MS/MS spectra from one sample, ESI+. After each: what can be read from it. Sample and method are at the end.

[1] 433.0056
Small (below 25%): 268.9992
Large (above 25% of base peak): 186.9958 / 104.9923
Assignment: Reads as salt cluster ion (C10H15O10Na6+). RT = 159 s

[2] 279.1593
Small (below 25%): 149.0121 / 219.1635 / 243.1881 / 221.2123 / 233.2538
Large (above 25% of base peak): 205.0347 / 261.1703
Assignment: The ion is C16H23O4+. This scan alone may not settle the call. Some main peaks are unassigned, so the spectrum may be mixed. RT = 121 s

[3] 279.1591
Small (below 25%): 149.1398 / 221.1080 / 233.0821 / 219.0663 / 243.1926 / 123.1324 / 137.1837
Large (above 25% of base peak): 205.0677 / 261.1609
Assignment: The ion is C16H23O4+. This scan alone may not settle the call. Some main peaks are unassigned, so the spectrum may be mixed. RT = 96 s

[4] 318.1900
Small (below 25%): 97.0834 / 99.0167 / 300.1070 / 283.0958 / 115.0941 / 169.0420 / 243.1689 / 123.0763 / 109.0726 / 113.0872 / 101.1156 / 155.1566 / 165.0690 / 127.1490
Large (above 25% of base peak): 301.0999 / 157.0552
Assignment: The ion is C15H28NO6+. This scan alone may not settle the call. Some main peaks are unassigned, so the spectrum may be mixed. RT = 105 s

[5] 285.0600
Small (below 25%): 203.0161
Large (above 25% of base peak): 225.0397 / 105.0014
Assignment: Mass differences fit C2H4O2 to 225.0397. Formula candidates: C11H8F3N4O2+ (69% of fragment height). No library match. RT = 157 s

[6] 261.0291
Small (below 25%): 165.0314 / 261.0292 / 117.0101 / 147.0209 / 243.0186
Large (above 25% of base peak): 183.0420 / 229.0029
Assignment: Likely metal adduct ion. RT = 139 s

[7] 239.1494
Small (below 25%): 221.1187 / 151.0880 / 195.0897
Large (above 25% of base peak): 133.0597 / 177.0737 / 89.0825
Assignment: The ion is C10H23O6+. This scan alone may not settle the call. Some main peaks are unassigned, so the spectrum may be mixed. RT = 144 s

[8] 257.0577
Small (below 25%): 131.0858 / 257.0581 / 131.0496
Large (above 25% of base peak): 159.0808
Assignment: Mass differences fit H3PO4 to 159.0808. Formula candidates: C11H14O5P+ (91% of fragment height); C12H14ClO4+ (91% of fragment height); C13H14KO3+ (91% of fragment height). The first would be C11H13O5P as [M+H]+. If C11H14O5P+: main product ions: 159.0808 C11H11O+, 131.0858 C10H11+, 131.0496 C9H7O+. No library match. RT = 177 s

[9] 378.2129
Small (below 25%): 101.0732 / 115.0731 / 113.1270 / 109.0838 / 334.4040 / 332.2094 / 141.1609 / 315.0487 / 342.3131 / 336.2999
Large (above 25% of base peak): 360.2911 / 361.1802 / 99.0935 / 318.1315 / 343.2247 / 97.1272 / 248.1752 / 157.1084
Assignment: Ion formula probably C17H32NO8+. This scan alone may not settle the call. RT = 122 s

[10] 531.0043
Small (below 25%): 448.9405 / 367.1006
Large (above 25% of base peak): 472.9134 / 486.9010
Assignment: Likely inorganic or metal-containing ion. RT = 166 s

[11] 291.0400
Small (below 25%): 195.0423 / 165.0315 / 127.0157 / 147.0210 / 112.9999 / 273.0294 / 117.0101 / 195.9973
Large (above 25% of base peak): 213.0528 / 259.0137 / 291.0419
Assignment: Likely metal adduct ion. RT = 143 s

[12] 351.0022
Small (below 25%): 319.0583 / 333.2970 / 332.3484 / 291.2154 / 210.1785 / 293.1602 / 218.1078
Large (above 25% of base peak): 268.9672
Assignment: Reads as salt cluster ion (C8H12O8Na5+). This scan alone may not settle the call. RT = 170 s

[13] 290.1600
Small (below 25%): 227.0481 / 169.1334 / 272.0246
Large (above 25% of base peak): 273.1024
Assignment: The ion is C13H24NO6+. This scan alone may not settle the call. Some main peaks are unassigned, so the spectrum may be mixed. RT = 100 s

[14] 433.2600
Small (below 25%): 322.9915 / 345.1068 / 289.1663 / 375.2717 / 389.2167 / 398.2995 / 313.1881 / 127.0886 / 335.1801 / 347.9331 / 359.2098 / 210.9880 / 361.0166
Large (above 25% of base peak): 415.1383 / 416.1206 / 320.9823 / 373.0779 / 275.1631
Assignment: Ion formula probably C25H37O6+. This scan alone may not settle the call. Some main peaks are unassigned, so the spectrum may be mixed. RT = 94 s

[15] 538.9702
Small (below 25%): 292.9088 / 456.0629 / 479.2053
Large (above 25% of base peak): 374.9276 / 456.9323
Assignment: Likely inorganic or metal-containing ion. This scan alone may not settle the call. RT = 167 s

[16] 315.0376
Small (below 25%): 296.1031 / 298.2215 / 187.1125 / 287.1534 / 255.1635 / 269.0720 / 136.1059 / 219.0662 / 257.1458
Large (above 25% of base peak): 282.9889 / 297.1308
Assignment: Ion formula probably C7H18NaO8P2+. This scan alone may not settle the call. RT = 143 s

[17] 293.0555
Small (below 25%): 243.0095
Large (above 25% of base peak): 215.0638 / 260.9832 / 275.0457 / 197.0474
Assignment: Ion formula probably C7H19O8P2+. Another ion of the same compound would help confirm this. Some main peaks are unassigned, so the spectrum may be mixed. RT = 149 s

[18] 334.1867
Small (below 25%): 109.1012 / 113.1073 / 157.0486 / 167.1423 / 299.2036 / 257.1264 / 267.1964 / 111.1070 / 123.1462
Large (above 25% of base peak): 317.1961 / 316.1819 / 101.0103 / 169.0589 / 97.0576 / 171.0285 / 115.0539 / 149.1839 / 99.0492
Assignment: Low-mass fragments fit 115.0539 C9H7+, 113.1073 C6H13N2+, 109.1012 C8H13+. No confident formula. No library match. RT = 127 s

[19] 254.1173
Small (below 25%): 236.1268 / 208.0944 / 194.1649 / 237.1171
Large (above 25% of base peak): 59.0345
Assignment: Ion formula probably C16H16NO2+. This scan alone may not settle the call. Some main peaks are unassigned, so the spectrum may be mixed. RT = 134 s

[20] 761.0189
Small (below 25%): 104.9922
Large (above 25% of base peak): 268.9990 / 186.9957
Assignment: Reads as salt cluster ion (C18H27O18Na10+). RT = 164 s

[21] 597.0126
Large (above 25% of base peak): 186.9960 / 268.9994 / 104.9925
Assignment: Reads as salt cluster ion (C14H21O14Na8+). RT = 159 s

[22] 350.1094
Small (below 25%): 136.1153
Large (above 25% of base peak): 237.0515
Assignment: No confident formula. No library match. RT = 152 s

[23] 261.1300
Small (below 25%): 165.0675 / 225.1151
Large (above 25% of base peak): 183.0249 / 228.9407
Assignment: Ion formula probably C10H22NaO6+. Another ion of the same compound would help confirm this. Some main peaks are unassigned, so the spectrum may be mixed. RT = 156 s

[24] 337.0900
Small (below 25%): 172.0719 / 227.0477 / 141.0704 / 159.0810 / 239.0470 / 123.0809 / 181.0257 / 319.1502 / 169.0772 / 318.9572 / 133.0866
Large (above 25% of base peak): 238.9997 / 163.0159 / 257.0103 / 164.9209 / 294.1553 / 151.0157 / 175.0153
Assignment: Low-mass fragments fit 172.0719 C6H10N3O3+, 141.0704 C11H9+, 133.0866 C6H13O3+, 123.0809 C8H11O+. No confident formula. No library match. RT = 136 s

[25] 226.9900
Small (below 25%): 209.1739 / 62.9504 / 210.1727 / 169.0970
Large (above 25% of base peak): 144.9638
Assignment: Likely inorganic or metal-containing ion. This scan alone may not settle the call. RT = 167 s

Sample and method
Sample origin: Homo sapiens
Mass spectrometer: LTQ Velos ETD
Material: cerebrospinal fluid
Clinical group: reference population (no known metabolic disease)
Method: lipidomics LC-MS/MS positive mode
Data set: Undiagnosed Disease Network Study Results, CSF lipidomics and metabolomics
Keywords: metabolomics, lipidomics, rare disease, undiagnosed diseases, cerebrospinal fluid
